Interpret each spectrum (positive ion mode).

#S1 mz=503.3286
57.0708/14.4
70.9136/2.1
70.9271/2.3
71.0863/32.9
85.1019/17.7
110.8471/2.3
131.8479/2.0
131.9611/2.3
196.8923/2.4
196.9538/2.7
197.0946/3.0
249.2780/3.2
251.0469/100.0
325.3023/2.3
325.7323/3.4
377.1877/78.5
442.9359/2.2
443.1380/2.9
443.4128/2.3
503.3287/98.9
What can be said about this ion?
Likely formula C30H47O4P ([M+H]+, ion C30H48O4P+). RT = 11.1 min

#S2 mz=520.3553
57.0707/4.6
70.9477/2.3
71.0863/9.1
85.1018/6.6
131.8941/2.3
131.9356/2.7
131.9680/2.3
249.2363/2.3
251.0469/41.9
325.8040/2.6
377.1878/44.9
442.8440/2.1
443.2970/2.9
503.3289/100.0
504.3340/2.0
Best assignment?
Likely formula C30H47O4P ([M+NH4]+, ion C30H51NO4P+). RT = 11.1 min

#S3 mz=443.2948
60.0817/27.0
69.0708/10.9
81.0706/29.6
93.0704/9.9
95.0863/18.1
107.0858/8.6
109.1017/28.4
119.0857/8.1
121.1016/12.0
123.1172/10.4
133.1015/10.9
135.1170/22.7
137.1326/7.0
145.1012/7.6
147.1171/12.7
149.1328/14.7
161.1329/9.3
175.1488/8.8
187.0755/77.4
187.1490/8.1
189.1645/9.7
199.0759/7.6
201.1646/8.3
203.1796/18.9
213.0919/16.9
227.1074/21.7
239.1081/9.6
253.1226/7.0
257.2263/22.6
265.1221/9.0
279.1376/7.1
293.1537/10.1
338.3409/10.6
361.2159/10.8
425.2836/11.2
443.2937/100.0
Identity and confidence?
Small ions: 161.1329 C12H17+, 149.1328 C11H17+, 147.1171 C11H15+, 135.1170 C10H15+, 133.1015 C10H13+, 123.1172 C9H15+, 121.1016 C9H13+, 119.0857 C9H11+, 109.1017 C8H13+, 107.0858 C8H11+, 95.0863 C7H11+, 93.0704 C7H9+, 81.0706 C6H9+. RT = 11.2 min

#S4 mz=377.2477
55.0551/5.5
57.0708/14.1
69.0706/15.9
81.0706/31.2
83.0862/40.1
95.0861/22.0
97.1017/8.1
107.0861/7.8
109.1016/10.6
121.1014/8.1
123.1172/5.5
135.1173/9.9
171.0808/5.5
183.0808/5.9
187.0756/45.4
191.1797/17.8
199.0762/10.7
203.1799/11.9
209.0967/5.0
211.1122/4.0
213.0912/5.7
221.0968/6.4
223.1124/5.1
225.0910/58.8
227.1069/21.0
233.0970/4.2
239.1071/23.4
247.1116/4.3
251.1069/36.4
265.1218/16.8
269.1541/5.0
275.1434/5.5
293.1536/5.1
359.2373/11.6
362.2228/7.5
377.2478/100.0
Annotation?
Ion formula probably C26H33O2+. RT = 11.2 min.
Fragment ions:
- m/z 377.2478 C26H33O2+ precursor
- m/z 275.1434 C20H19O+ loss of C6H14O
- m/z 269.1541 C18H21O2+ loss of C8H12
- m/z 251.1069 C17H15O2+ loss of C9H18
- m/z 239.1071 C16H15O2+ loss of C10H18
- m/z 233.0970 C17H13O+ loss of C9H20O
- m/z 227.1069 C15H15O2+ loss of C11H18
- m/z 223.1124 C16H15O+ loss of C10H18O
- m/z 221.0968 C16H13O+ loss of C10H20O
- m/z 213.0912 C14H13O2+ loss of C12H20
- m/z 211.1122 C15H15O+ loss of C11H18O
- m/z 209.0967 C15H13O+ loss of C11H20O
- m/z 203.1799 C15H23+ loss of C11H10O2
- m/z 199.0762 C13H11O2+ loss of C13H22
- m/z 191.1797 C14H23+ loss of C12H10O2
- m/z 187.0756 C12H11O2+ loss of C14H22
- m/z 183.0808 C13H11O+ loss of C13H22O
- m/z 171.0808 C12H11O+
- m/z 135.1173 C10H15+
- m/z 123.1172 C9H15+
- m/z 121.1014 C9H13+
- m/z 109.1016 C8H13+
- m/z 107.0861 C8H11+
- m/z 97.1017 C7H13+
- m/z 95.0861 C7H11+
- m/z 83.0862 C6H11+
- m/z 81.0706 C6H9+
- m/z 69.0706 C5H9+
- m/z 57.0708 C4H9+
- m/z 55.0551 C4H7+
Candidates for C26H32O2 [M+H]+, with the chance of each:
- CC(C)=CCCC(C)=CCCC(C)=CCC1=C(C)C(=O)c2ccccc2C1=O: 38%
- CC(C)=CCCC(C)=CCCC1(C)C=Cc2c(C)c(O)c3ccccc3c2O1: 8%
- not listed: 54%

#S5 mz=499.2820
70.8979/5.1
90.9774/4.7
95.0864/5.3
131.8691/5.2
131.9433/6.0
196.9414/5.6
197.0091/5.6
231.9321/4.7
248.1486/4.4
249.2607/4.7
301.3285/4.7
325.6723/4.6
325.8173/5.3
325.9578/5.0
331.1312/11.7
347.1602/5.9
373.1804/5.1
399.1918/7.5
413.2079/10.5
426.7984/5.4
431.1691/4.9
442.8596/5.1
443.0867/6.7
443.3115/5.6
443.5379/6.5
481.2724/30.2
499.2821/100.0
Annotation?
Mass differences fit H2O to 481.2724. Small ions: 95.0864 C7H11+. Tentative formulas, best first: C28H39N2O6+ 0.41. RT = 11.2 min

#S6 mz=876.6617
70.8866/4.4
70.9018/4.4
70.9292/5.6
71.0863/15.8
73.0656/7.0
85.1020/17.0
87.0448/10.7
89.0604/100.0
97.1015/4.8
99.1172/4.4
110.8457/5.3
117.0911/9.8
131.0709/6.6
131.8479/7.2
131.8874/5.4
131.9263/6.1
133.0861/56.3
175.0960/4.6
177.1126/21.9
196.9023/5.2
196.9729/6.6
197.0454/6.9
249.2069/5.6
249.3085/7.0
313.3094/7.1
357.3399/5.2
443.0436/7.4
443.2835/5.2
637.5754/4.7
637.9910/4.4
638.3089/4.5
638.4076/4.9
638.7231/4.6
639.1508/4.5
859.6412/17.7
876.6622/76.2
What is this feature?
[M+NH4]+ of C44H90O15; a weak lead is CCCCCCCCCCCCCCCCOCCOCCOCCOCCOCCOCCOCCOCCOCCOCCOCCOCCOCCOCCO or something close to it. RT = 11.2 min.
Fragment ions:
- m/z 876.6622 C44H94NO15+ precursor
- m/z 859.6412 C44H91O15+ loss of NH3
- m/z 249.2069 C13H29O4+
- m/z 197.0454 C9H9O5+
- m/z 177.1126 C8H17O4+
- m/z 133.0861 C6H13O3+
- m/z 131.0709 C6H11O3+
- m/z 117.0911 C6H13O2+
- m/z 99.1172 C7H15+
- m/z 97.1015 C7H13+
- m/z 89.0604 C4H9O2+
- m/z 87.0448 C4H7O2+
- m/z 85.1020 C6H13+
- m/z 73.0656 C4H9O+
- m/z 71.0863 C5H11+
Candidates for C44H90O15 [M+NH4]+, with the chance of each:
- CCCCCCCCCCCCCCCCOCCOCCOCCOCCOCCOCCOCCOCCOCCOCCOCCOCCOCCOCCO: 43%
- not listed: 57%

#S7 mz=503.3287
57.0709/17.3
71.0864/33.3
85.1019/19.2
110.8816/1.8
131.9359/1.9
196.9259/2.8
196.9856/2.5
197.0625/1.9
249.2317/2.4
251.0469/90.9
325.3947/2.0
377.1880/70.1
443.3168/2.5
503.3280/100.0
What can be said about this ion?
Likely formula C30H47O4P ([M+H]+, ion C30H48O4P+). RT = 11.3 min

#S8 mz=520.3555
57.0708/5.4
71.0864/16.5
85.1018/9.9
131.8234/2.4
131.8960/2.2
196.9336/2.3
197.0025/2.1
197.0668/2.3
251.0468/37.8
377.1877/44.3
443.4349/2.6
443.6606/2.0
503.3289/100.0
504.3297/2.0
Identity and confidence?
Likely formula C30H47O4P ([M+NH4]+, ion C30H51NO4P+). RT = 11.3 min

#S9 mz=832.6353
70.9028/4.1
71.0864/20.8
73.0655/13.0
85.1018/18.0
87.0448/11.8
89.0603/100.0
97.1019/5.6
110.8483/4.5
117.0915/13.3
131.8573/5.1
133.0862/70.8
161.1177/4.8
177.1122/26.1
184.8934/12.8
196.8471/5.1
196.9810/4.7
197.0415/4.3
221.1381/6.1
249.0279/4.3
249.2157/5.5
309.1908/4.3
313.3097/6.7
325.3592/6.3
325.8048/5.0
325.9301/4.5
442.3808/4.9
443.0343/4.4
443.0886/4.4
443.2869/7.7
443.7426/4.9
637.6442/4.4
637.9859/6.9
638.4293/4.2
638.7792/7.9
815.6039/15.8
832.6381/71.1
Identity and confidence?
Likely formula C42H86O14 ([M+NH4]+, ion C42H90NO14+). RT = 11.3 min.
Fragment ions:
- m/z 832.6381 C42H90NO14+ precursor
- m/z 443.2869 C20H43O10+
- m/z 177.1122 C8H17O4+
- m/z 161.1177 C8H17O3+
- m/z 133.0862 C6H13O3+
- m/z 117.0915 C6H13O2+
- m/z 97.1019 C7H13+
- m/z 89.0603 C4H9O2+
- m/z 87.0448 C4H7O2+
- m/z 85.1018 C6H13+
- m/z 73.0655 C4H9O+
- m/z 71.0864 C5H11+
Candidates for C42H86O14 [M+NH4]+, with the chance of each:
- CCCCCCCCCCCCCCCCOCCOCCOCCOCCOCCOCCOCCOCCOCCOCCOCCOCCOCCO: 30%
- not listed: 70%

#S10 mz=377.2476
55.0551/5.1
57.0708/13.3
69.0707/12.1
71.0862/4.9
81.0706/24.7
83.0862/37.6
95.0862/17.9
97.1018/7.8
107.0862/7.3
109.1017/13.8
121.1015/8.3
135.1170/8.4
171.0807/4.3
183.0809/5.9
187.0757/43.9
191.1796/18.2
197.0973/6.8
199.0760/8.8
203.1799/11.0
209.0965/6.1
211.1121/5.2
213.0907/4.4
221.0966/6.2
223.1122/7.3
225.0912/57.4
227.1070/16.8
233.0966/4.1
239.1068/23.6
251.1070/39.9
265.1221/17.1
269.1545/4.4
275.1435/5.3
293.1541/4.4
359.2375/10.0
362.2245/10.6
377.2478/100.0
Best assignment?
Ion formula probably C26H33O2+. RT = 11.4 min.
Fragment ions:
- m/z 377.2478 C26H33O2+ precursor
- m/z 293.1541 C20H21O2+ loss of C6H12
- m/z 275.1435 C20H19O+ loss of C6H14O
- m/z 269.1545 C18H21O2+ loss of C8H12
- m/z 251.1070 C17H15O2+ loss of C9H18
- m/z 239.1068 C16H15O2+ loss of C10H18
- m/z 233.0966 C17H13O+ loss of C9H20O
- m/z 227.1070 C15H15O2+ loss of C11H18
- m/z 225.0912 C15H13O2+ loss of C11H20
- m/z 223.1122 C16H15O+ loss of C10H18O
- m/z 221.0966 C16H13O+ loss of C10H20O
- m/z 211.1121 C15H15O+ loss of C11H18O
- m/z 209.0965 C15H13O+ loss of C11H20O
- m/z 203.1799 C15H23+ loss of C11H10O2
- m/z 199.0760 C13H11O2+ loss of C13H22
- m/z 197.0973 C14H13O+ loss of C12H20O
- m/z 191.1796 C14H23+ loss of C12H10O2
- m/z 187.0757 C12H11O2+ loss of C14H22
- m/z 183.0809 C13H11O+ loss of C13H22O
- m/z 171.0807 C12H11O+
- m/z 135.1170 C10H15+
- m/z 121.1015 C9H13+
- m/z 109.1017 C8H13+
- m/z 107.0862 C8H11+
- m/z 97.1018 C7H13+
- m/z 95.0862 C7H11+
- m/z 83.0862 C6H11+
- m/z 81.0706 C6H9+
- m/z 71.0862 C5H11+
- m/z 69.0707 C5H9+
- m/z 57.0708 C4H9+
- m/z 55.0551 C4H7+
Candidates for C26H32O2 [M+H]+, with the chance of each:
- CC(C)=CCCC(C)=CCCC(C)=CCC1=C(C)C(=O)c2ccccc2C1=O: 38%
- CC(C)=CCCC(C)=CCCC1(C)C=Cc2c(C)c(O)c3ccccc3c2O1: 8%
- not listed: 54%

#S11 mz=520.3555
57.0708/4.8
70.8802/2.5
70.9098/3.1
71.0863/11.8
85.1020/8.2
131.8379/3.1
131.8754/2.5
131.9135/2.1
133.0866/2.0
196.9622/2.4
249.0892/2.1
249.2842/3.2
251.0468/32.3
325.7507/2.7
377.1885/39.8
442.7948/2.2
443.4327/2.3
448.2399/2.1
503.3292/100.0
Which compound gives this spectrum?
Likely formula C30H47O4P ([M+NH4]+, ion C30H51NO4P+). RT = 11.4 min

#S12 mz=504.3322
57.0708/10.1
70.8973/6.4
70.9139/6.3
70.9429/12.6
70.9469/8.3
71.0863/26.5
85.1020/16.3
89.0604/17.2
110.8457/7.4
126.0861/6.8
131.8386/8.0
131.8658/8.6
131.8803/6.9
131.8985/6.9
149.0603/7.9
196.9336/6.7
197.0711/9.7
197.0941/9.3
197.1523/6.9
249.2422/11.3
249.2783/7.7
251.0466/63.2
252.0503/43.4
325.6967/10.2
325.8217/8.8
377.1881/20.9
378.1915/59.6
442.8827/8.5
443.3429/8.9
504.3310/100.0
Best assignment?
Ion formula probably C30H48O4P+. What was isolated is the M+1 isotope of that ion. RT = 11.4 min

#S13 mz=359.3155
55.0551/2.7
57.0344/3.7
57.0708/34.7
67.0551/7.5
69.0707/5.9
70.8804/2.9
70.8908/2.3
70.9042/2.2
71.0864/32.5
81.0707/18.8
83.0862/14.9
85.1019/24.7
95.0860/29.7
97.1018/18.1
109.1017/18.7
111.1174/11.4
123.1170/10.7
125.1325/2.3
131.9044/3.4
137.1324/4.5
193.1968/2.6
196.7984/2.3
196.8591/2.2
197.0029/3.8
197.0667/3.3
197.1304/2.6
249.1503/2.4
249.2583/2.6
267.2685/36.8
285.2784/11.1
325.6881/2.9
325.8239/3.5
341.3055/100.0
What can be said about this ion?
Likely the lipid MG 18:0 (C21H42O4, [M+H]+). RT = 11.4 min.
Fragment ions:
- m/z 137.1324 C10H17+
- m/z 123.1170 C9H15+
- m/z 111.1174 C8H15+
- m/z 109.1017 C8H13+
- m/z 97.1018 C7H13+
- m/z 95.0860 C7H11+
- m/z 85.1019 C6H13+
- m/z 83.0862 C6H11+
- m/z 81.0707 C6H9+
- m/z 71.0864 C5H11+
- m/z 69.0707 C5H9+
- m/z 67.0551 C5H7+
- m/z 57.0708 C4H9+

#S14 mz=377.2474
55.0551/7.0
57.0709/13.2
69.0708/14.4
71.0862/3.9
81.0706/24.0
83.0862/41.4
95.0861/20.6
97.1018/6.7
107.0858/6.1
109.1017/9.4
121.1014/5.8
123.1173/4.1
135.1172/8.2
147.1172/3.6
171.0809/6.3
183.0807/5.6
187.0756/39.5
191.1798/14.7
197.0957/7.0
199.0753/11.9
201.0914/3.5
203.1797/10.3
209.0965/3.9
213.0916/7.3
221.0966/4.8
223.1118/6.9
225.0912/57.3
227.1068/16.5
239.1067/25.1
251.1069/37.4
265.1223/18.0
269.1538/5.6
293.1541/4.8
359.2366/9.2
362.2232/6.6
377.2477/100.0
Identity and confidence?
Ion formula probably C26H33O2+. RT = 11.5 min.
Fragment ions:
- m/z 377.2477 C26H33O2+ precursor
- m/z 293.1541 C20H21O2+ loss of C6H12
- m/z 251.1069 C17H15O2+ loss of C9H18
- m/z 227.1068 C15H15O2+ loss of C11H18
- m/z 225.0912 C15H13O2+ loss of C11H20
- m/z 221.0966 C16H13O+ loss of C10H20O
- m/z 213.0916 C14H13O2+ loss of C12H20
- m/z 209.0965 C15H13O+ loss of C11H20O
- m/z 203.1797 C15H23+ loss of C11H10O2
- m/z 201.0914 C13H13O2+ loss of C13H20
- m/z 191.1798 C14H23+ loss of C12H10O2
- m/z 187.0756 C12H11O2+ loss of C14H22
- m/z 183.0807 C13H11O+ loss of C13H22O
- m/z 171.0809 C12H11O+
- m/z 147.1172 C11H15+
- m/z 135.1172 C10H15+
- m/z 123.1173 C9H15+
- m/z 121.1014 C9H13+
- m/z 109.1017 C8H13+
- m/z 107.0858 C8H11+
- m/z 97.1018 C7H13+
- m/z 95.0861 C7H11+
- m/z 83.0862 C6H11+
- m/z 81.0706 C6H9+
- m/z 71.0862 C5H11+
- m/z 69.0708 C5H9+
- m/z 57.0709 C4H9+
- m/z 55.0551 C4H7+
Candidates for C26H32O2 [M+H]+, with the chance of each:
- CC(C)=CCCC(C)=CCCC(C)=CCC1=C(C)C(=O)c2ccccc2C1=O: 38%
- CC(C)=CCCC(C)=CCCC1(C)C=Cc2c(C)c(O)c3ccccc3c2O1: 8%
- not listed: 54%

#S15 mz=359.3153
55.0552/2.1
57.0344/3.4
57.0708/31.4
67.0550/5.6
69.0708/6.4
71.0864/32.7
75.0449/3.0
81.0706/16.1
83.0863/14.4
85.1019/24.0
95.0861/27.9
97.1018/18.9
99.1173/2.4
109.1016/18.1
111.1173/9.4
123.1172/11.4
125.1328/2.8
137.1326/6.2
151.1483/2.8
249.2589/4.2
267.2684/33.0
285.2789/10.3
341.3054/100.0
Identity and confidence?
Likely the lipid MG 18:0 (C21H42O4, [M+H]+). RT = 11.5 min.
Fragment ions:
- m/z 249.2589 C18H33+ loss of C3H10O4
- m/z 137.1326 C10H17+
- m/z 123.1172 C9H15+
- m/z 111.1173 C8H15+
- m/z 109.1016 C8H13+
- m/z 97.1018 C7H13+
- m/z 95.0861 C7H11+
- m/z 85.1019 C6H13+
- m/z 83.0863 C6H11+
- m/z 81.0706 C6H9+
- m/z 71.0864 C5H11+
- m/z 69.0708 C5H9+
- m/z 67.0550 C5H7+
- m/z 57.0708 C4H9+

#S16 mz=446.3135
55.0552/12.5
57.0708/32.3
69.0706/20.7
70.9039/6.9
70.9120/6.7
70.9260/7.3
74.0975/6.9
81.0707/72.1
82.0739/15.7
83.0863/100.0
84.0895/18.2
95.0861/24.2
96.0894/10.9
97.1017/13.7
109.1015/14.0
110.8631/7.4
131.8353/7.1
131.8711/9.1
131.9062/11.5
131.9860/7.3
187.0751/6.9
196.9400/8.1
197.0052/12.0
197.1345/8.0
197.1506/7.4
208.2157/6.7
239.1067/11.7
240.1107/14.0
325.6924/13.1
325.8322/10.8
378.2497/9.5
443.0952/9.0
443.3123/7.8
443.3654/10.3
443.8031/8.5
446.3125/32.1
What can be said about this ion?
Small ions: 109.1015 C8H13+, 97.1017 C7H13+, 95.0861 C7H11+, 83.0863 C6H11+, 81.0707 C6H9+, 69.0706 C5H9+. RT = 11.6 min

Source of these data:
Organism or sample type: Halapricum desulfurican
MS platform: Q Exactive
Material: archaeal cells, intact polar lipids
Strain: HSR12-1
Dataset: Lipidome of archaea From Hypersaline Lakes1
Repository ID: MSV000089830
